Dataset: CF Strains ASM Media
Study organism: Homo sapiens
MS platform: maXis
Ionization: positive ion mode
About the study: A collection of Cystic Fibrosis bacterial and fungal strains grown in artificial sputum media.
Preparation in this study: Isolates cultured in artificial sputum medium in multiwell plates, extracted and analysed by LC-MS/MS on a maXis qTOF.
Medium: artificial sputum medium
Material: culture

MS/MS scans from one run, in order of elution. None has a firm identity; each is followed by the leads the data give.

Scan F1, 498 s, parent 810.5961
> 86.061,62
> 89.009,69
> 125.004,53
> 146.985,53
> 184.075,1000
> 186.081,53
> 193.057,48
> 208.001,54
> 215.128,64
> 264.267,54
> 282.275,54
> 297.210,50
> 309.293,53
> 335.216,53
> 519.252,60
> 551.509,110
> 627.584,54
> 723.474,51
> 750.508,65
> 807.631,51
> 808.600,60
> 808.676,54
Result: Likely the lipid PC 38:4 (C46H84NO8P, [M+H]+). Estimated probability 0.74.
Peak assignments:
- 86.061: C4H8NO+
- 146.985: C4H4O4P+
- 215.128: C11H19O4+
- 264.267: C18H34N+
- 627.584: C39H80O3P+

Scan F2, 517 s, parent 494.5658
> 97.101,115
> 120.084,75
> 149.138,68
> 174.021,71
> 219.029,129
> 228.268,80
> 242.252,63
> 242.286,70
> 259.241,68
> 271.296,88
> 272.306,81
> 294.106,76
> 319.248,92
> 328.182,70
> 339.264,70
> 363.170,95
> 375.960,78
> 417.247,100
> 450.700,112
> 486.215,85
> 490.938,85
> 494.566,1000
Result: Best ion formula, uncertain: C34H72N+.

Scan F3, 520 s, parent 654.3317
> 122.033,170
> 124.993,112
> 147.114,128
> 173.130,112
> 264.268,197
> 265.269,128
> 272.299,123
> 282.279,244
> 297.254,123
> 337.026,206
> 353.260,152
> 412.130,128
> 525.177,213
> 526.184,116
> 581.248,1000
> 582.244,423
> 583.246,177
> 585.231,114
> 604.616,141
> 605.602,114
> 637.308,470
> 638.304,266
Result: Best ion formula, uncertain: C33H54NO8P2+. The call may need more than this one scan. Estimated probability 0.68.
Peak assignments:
- 264.268: C18H34N+
- 282.279: C18H36NO+
- 412.130: C15H28NO8P2+
- 525.177: C25H35O8P2+
- 581.248: C29H43O8P2+
- 637.308: C33H51O8P2+
- 638.304: C32H50NO8P2+

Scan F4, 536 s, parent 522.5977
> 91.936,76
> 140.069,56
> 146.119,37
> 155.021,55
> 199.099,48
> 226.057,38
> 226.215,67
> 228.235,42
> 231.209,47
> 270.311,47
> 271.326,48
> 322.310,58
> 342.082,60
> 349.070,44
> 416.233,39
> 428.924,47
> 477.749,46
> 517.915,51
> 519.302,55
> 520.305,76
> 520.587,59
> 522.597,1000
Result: Best ion formula, uncertain: C36H76N+.

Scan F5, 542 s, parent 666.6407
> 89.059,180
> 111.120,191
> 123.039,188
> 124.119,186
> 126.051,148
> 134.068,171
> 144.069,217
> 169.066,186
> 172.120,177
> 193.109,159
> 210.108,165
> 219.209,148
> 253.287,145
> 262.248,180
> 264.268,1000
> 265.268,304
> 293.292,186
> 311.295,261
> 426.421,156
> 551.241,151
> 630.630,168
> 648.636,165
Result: A weak lead: Cer 42:1;O3, C42H83NO4, [M+H]+. Much of the strong signal is not assigned to this ion.

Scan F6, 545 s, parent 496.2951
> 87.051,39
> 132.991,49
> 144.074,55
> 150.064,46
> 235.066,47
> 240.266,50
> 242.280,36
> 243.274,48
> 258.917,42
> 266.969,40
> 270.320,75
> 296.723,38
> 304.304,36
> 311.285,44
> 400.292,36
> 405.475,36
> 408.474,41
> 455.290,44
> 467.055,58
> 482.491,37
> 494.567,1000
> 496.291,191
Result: Best ion formula, uncertain: C28H44NNaO3P+. This ion alone may not settle the call. Much of the strong signal is not assigned to this ion.

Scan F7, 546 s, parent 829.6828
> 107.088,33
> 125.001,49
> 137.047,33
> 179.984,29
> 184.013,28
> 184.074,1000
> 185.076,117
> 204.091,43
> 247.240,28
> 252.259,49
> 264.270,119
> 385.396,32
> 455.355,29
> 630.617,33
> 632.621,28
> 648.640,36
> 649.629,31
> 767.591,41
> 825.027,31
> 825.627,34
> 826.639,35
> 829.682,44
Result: Best ion formula, uncertain: C47H94N2O7P+. Estimated probability 0.69.
Peak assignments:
- 125.001: C2H6O4P+
- 264.270: C18H34N+
- 829.682: C47H94N2O7P+ precursor

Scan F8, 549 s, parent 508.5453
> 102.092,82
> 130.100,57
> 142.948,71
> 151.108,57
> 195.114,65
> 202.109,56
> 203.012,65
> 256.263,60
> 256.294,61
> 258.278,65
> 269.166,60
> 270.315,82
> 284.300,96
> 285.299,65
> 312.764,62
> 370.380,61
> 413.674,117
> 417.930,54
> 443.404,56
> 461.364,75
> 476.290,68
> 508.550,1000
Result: Best ion formula, uncertain: C34H70NO+. This scan alone may not settle the call.

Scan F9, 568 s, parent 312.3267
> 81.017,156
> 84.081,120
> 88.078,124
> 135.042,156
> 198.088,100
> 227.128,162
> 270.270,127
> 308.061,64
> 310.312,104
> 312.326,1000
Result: Best ion formula, uncertain: C20H42NO+. This scan alone may not settle the call.

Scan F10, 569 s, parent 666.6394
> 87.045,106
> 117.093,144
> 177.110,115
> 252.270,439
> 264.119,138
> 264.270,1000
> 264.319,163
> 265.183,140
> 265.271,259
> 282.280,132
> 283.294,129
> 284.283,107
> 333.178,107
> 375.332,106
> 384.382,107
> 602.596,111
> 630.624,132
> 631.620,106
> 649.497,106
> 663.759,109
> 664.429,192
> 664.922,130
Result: Likely the lipid Cer 42:1;O3 (C42H83NO4, [M+H]+). Estimated probability 0.74.
Peak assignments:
- 87.045: C4H7O2+
- 252.270: C17H34N+
- 264.270: C18H34N+
- 282.280: C18H36NO+
- 384.382: C24H50NO2+
- 630.624: C42H80NO2+

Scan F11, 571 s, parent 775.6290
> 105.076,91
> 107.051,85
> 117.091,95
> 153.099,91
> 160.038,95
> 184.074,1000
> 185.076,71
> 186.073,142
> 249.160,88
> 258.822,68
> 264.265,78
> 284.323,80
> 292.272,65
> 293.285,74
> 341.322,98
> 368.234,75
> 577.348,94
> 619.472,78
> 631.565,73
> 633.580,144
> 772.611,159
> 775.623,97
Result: Best ion formula, uncertain: C43H88N2O7P+.
Peak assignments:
- 117.091: C6H13O2+
- 184.074: C5H15NO4P+
- 293.285: C20H37O+
- 341.322: C25H41+
- 368.234: C20H35NO3P+
- 619.472: C34H68O7P+

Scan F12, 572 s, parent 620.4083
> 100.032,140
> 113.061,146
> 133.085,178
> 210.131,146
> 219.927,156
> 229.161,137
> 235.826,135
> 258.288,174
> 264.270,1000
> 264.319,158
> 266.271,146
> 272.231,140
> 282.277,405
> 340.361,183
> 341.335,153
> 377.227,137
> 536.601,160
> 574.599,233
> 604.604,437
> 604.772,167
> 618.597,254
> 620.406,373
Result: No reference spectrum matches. No formula scored well. Small ions: 113.061 C6H9O2+.

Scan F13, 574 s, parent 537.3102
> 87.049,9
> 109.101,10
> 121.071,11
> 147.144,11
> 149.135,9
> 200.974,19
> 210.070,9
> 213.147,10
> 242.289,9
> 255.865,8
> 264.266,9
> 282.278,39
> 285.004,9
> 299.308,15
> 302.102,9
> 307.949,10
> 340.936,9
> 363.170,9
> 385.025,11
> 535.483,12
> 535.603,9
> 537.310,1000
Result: Best ion formula, uncertain: C31H47NaO4P+. This ion alone may not settle the call.

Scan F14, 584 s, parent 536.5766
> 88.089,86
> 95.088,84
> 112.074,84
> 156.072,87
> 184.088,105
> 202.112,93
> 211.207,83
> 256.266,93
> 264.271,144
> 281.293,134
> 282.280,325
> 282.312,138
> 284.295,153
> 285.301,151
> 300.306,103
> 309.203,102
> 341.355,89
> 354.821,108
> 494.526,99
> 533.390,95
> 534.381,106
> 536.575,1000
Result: Best ion formula, uncertain: C36H74NO+.

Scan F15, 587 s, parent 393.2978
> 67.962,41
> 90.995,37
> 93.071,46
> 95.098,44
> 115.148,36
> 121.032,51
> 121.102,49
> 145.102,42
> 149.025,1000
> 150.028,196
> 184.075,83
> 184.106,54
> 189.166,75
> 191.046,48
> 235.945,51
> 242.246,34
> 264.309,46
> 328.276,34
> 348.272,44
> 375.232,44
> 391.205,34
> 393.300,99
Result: Best ion formula, uncertain: C22H42NaO4+. The call may need more than this one scan.

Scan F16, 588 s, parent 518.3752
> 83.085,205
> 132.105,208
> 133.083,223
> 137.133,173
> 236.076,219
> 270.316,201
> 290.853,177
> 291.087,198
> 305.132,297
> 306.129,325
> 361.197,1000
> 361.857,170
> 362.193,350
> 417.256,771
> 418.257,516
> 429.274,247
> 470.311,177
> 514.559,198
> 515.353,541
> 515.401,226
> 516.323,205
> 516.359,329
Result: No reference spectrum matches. No formula scored well. Small ions: 137.133 C10H17+, 83.085 C6H11+.

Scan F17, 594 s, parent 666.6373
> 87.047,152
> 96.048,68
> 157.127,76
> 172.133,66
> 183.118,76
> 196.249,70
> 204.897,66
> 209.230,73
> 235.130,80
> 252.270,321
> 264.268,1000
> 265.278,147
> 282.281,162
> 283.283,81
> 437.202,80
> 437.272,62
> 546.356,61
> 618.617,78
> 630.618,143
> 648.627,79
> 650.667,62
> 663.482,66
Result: Likely the lipid Cer 42:1;O3 (C42H83NO4, [M+H]+). Estimated probability 0.74.
Peak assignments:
- 172.133: C9H18NO2+
- 183.118: C14H15+
- 252.270: C17H34N+
- 264.268: C18H34N+
- 282.281: C18H36NO+
- 618.617: C41H80NO2+
- 630.618: C42H80NO2+
- 648.627: C42H82NO3+

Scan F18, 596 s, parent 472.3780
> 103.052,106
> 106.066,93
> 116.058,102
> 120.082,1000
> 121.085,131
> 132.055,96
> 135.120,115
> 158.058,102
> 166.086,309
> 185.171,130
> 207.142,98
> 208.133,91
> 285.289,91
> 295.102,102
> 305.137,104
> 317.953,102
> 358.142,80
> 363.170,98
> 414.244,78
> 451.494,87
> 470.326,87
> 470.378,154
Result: Best ion formula, uncertain: C30H50NO3+. This scan alone may not settle the call. Estimated probability 0.83.
Peak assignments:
- 106.066: C7H8N+
- 120.082: C8H10N+
- 166.086: C9H12NO2+
- 208.133: C12H18NO2+

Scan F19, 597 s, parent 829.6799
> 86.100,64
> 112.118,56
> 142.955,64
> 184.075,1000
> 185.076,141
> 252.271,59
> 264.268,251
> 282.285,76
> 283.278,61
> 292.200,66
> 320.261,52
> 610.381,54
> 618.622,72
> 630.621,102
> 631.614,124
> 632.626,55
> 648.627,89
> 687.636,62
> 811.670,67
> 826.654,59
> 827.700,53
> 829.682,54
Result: Best ion formula, uncertain: C47H94N2O7P+. Estimated probability 0.81.
Peak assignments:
- 252.271: C17H34N+
- 264.268: C18H34N+
- 320.261: C20H34NO2+
- 618.622: C41H80NO2+
- 630.621: C42H80NO2+
- 648.627: C42H82NO3+
- 811.670: C47H92N2O6P+
- 829.682: C47H94N2O7P+ precursor

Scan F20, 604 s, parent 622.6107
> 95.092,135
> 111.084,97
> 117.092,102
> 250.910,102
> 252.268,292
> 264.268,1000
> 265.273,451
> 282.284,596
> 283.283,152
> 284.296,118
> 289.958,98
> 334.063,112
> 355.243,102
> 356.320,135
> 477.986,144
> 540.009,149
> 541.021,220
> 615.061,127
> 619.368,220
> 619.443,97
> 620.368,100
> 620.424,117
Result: Likely the lipid Cer 40:1;O2 (C40H79NO3, [M+H]+).

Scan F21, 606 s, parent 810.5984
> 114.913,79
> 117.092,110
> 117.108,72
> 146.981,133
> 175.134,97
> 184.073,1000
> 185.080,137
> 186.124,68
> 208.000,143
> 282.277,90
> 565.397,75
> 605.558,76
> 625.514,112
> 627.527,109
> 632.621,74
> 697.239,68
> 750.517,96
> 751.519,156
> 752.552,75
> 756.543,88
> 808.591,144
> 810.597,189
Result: Ion C46H85NO8P+, likely [M+H]+ of C46H84NO8P; structure open. Estimated probability 0.81.
Peak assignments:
- 117.092: C6H13O2+
- 175.134: C9H19O3+
- 184.073: C5H15NO4P+
- 185.080: C9H13O4+
- 208.000: C5H7NO6P+
- 282.277: C18H36NO+
- 625.514: C34H74O7P+
- 810.597: C46H85NO8P+ precursor

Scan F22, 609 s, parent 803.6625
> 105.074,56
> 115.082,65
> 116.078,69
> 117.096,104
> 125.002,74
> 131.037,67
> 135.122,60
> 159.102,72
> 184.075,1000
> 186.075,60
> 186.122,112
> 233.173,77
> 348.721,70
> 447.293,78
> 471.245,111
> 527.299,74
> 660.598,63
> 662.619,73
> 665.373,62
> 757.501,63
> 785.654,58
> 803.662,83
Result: A weak lead: SM 40:1;O3, C45H91N2O7P, [M+H]+. Estimated probability 0.57.
Peak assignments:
- 159.102: C8H15O3+
- 186.075: C8H12NO4+
- 662.619: C39H85NO4P+
- 785.654: C45H90N2O6P+
- 803.662: C45H92N2O7P+ precursor
